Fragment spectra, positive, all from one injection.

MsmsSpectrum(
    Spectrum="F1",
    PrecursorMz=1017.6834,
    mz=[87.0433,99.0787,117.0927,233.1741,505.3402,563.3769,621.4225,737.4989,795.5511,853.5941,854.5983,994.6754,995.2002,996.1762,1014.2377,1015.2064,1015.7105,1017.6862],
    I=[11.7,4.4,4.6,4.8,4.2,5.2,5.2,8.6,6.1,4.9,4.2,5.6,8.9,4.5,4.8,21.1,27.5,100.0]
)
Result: Low-mass fragments fit 87.0433 C4H7O2+. tR 10.3 min.

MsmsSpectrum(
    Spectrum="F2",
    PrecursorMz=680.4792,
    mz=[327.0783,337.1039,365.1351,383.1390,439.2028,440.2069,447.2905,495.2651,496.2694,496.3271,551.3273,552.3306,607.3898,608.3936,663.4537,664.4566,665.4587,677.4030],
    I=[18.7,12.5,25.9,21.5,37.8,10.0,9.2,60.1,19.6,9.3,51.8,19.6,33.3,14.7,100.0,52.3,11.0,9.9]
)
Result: Ion formula probably C42H67NO4P+. Class: Organic phosphoric acids and derivatives. tR 10.3 min.
Peak formulas, by exact mass: 383.1390 = C22H24O4P+; 439.2028 = C26H32O4P+; 495.2651 = C30H40O4P+; 551.3273 = C34H48O4P+; 607.3898 = C38H56O4P+; 664.4566 = C42H65O4P+•

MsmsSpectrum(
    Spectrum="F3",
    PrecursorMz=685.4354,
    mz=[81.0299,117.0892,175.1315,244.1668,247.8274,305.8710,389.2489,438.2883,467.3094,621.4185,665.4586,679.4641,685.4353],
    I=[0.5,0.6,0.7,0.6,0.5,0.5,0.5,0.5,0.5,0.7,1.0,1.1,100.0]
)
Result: Ion formula probably C42H63NaO4P+. Another ion of the same compound would help confirm this. tR 10.3 min.

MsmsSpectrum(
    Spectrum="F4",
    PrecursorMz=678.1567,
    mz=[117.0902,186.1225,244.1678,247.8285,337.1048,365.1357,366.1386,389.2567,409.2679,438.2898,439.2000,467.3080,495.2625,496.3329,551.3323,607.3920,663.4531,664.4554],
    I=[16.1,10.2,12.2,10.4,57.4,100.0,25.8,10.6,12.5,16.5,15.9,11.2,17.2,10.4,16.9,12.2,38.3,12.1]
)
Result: Low-mass fragments fit 117.0902 C6H13O2+. tR 10.4 min.

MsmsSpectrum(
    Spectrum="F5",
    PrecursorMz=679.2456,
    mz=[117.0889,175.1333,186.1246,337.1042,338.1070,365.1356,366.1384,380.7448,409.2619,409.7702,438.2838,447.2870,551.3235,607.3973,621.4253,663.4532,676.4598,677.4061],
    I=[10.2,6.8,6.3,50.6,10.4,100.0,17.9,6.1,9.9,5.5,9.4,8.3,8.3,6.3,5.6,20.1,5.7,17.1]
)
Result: Ion formula probably C35H35N8O5S+. A better scan would help confirm this. tR 10.4 min.
Chance of each structure for C35H34N8O5S [M+H]+: [C-]#[N+]C(=Cc1cc2c(s1)-c1ccc(N(C)CCOC(=O)NCc3ccc(COc4nc(N)nc5nc[nH]c45)cc3)cc1C2(C)C)C(=O)OC (13%); COC(=O)C(C#N)=Cc1cc2c(s1)-c1ccc(N(C)CCOC(=O)NCc3ccc(COc4nc(N)nc5nc[nH]c45)cc3)cc1C2(C)C (8%); other (79%)

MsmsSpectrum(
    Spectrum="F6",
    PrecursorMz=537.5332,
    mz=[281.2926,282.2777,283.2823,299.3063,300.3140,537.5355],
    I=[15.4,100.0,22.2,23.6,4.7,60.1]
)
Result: Tentatively N-[2-(hexadecanoylamino)ethyl]hexadecanamide, CCCCCCCCCCCCCCCC(=O)NCCNC(=O)CCCCCCCCCCCCCCC or a related isomer (C34H68N2O2, [M+H]+). A better scan would help confirm this. tR 10.4 min.
Chance of each structure for C34H68N2O2 [M+H]+: N-[2-(hexadecanoylamino)ethyl]hexadecanamide, CCCCCCCCCCCCCCCC(=O)NCCNC(=O)CCCCCCCCCCCCCCC (70%); other (30%)
Peak formulas, by exact mass: 281.2926 = C18H37N2+; 282.2777 = C18H36NO+; 537.5355 = precursor

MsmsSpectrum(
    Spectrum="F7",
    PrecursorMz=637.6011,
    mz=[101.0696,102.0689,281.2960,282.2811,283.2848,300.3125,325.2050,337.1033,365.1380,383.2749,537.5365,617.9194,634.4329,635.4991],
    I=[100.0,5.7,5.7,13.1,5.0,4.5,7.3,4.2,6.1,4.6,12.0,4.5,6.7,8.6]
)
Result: Likely inorganic or metal-containing ion. A better scan would help confirm this. tR 10.5 min.

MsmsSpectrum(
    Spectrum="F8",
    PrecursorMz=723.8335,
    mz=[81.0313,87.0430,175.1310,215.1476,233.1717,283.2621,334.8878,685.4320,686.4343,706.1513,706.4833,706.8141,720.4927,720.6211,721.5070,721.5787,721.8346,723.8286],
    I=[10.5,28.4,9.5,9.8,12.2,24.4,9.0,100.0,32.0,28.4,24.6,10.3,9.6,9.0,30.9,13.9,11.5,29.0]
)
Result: Low-mass fragments fit 87.0430 C4H7O2+. tR 10.7 min.

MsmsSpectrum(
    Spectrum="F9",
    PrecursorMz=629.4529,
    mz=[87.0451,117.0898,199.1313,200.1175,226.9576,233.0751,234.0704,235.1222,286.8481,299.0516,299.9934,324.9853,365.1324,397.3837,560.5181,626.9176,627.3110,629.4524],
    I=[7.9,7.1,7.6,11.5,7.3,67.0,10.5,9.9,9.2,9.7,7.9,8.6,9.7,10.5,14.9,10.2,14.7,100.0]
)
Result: Ion formula probably C37H61N2O6+. A better scan would help confirm this. tR 10.8 min.

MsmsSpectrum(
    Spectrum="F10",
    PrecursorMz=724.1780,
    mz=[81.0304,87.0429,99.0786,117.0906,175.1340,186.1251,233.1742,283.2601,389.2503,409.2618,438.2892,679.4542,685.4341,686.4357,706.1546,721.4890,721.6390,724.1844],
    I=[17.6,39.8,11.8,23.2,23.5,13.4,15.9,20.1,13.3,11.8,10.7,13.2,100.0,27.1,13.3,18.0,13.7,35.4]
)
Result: Low-mass fragments fit 117.0906 C6H13O2+, 87.0429 C4H7O2+. tR 10.8 min.

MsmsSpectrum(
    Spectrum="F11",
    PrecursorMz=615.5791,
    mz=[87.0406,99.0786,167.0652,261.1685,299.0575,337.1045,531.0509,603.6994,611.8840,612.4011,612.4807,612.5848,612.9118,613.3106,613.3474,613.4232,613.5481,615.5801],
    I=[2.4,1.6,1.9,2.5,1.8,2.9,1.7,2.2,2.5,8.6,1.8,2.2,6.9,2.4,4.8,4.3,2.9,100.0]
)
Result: Ion formula probably C38H76N2NaO2+. Another ion of the same compound would help confirm this. tR 10.8 min.

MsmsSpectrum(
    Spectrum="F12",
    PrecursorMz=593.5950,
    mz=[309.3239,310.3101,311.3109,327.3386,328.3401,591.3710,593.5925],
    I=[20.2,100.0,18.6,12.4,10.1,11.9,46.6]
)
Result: Tentatively CCCCCCCCCCCCCCCCCC(=O)NCCNC(=O)CCCCCCCCCCCCCCCCC or a related isomer (C38H76N2O2, [M+H]+). A better scan would help confirm this. tR 10.9 min.
Chance of each structure for C38H76N2O2 [M+H]+: CCCCCCCCCCCCCCCCCC(=O)NCCNC(=O)CCCCCCCCCCCCCCCCC (65%); CC(C)CCCCCCCCCCCCCCC(=O)NCCNC(=O)CCCCCCCCCCCCCCC(C)C (3%); other (32%)
Peak formulas, by exact mass: 309.3239 = C20H41N2+; 310.3101 = C20H40NO+; 593.5925 = precursor

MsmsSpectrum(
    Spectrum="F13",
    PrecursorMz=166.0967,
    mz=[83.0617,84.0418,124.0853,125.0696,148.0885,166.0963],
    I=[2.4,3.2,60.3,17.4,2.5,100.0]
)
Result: Ion C8H12N3O+, likely [M+H]+ of C8H11N3O; structure open. Class: Organonitrogen compounds. A better scan would help confirm this. tR 11.0 min.
Peak formulas, by exact mass: 124.0853 = C6H10N3+; 125.0696 = C6H9N2O+; 166.0963 = precursor

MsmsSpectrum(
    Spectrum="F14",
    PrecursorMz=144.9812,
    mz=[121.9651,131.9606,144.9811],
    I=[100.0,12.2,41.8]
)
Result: Likely inorganic or metal-containing ion. tR 11.0 min.

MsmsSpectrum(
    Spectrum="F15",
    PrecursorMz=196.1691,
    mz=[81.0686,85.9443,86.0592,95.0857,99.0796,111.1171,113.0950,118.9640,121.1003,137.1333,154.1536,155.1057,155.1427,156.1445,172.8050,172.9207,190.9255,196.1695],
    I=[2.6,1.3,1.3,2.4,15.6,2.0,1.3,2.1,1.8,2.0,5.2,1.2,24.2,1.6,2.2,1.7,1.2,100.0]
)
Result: Ion formula C12H22NO+; adduct and structure open. A better scan would help confirm this. tR 11.1 min.
Peak formulas, by exact mass: 81.0686 = C6H9+; 86.0592 = C4H8NO+; 95.0857 = C7H11+; 99.0796 = C6H11O+; 111.1171 = C8H15+; 113.0950 = C7H13O+; 121.1003 = C9H13+; 155.1427 = C10H19O+; 196.1695 = precursor

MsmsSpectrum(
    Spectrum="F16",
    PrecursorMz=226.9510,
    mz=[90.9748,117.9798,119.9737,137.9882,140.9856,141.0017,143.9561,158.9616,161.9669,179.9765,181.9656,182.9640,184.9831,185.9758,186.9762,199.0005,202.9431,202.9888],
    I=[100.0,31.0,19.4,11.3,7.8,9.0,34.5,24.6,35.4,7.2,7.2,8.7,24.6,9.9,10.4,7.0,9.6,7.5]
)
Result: Likely inorganic or metal-containing ion. tR 11.1 min.

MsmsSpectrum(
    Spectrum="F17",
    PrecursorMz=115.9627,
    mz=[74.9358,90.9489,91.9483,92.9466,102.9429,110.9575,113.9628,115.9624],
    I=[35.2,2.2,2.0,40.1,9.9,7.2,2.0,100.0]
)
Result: Likely inorganic or metal-containing ion. A better scan would help confirm this. tR 11.1 min.

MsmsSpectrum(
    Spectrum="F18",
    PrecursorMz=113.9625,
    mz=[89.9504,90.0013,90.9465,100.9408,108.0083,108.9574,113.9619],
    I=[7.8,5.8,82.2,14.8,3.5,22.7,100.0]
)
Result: Likely inorganic or metal-containing ion. tR 11.1 min.

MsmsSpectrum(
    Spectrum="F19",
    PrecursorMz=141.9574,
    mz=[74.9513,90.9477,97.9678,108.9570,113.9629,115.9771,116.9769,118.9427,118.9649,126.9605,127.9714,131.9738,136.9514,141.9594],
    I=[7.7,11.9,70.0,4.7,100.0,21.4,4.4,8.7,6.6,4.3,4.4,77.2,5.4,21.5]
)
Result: Likely inorganic or metal-containing ion. tR 11.2 min.

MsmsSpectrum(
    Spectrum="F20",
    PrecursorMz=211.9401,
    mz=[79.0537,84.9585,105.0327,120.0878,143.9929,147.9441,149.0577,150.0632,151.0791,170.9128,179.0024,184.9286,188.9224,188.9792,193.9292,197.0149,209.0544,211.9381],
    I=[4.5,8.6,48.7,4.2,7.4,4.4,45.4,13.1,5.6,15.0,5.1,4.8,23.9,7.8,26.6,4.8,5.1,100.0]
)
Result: Neutral losses: H2O to 193.9292. tR 11.2 min.

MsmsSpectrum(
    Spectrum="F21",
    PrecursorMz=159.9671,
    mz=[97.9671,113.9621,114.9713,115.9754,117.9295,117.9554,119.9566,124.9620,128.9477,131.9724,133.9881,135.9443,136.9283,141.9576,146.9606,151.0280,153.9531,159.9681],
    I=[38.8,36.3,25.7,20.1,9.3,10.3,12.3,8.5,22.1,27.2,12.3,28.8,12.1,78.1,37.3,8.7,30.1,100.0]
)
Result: Likely inorganic or metal-containing ion. tR 11.3 min.

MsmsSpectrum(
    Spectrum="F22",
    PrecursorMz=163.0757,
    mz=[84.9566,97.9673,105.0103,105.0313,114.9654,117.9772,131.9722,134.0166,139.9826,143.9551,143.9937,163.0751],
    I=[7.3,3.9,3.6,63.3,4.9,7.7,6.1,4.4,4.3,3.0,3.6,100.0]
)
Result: Ion formula C10H11O2+; adduct and structure open. A better scan would help confirm this. tR 11.3 min.

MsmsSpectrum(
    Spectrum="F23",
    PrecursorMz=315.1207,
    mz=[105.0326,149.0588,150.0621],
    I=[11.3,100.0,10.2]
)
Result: [M+H]+ of C18H18O5; probably Diethylene glycol dibenzoate, O=C(OCCOCCOC(=O)c1ccccc1)c1ccccc1 or a near isomer. tR 11.3 min.
Chance of each structure for C18H18O5 [M+H]+: Diethylene glycol dibenzoate, O=C(OCCOCCOC(=O)c1ccccc1)c1ccccc1 (42%); other (58%)
Peak formulas, by exact mass: 105.0326 = C7H5O+; 149.0588 = C9H9O2+

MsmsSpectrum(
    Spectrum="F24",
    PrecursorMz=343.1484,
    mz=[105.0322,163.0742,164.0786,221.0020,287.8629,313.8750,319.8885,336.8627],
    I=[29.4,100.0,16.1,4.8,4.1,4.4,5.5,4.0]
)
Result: Ion C19H23N2O2S+, likely [M+H]+ of C19H22N2O2S; structure open. A better scan would help confirm this. tR 11.3 min.
Peak formulas, by exact mass: 105.0322 = C7H5O+; 163.0742 = C10H11O2+

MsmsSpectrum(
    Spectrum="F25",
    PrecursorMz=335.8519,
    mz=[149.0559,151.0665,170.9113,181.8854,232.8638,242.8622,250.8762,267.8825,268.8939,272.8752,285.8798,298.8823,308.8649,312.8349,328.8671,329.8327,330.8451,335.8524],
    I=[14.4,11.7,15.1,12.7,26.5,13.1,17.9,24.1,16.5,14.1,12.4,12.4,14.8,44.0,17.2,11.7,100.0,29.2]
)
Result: Likely inorganic or metal-containing ion. tR 11.3 min.

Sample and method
Species: Homo sapiens
Mass spectrometer: maXis
Material: feces
Title: Danone fermentation study
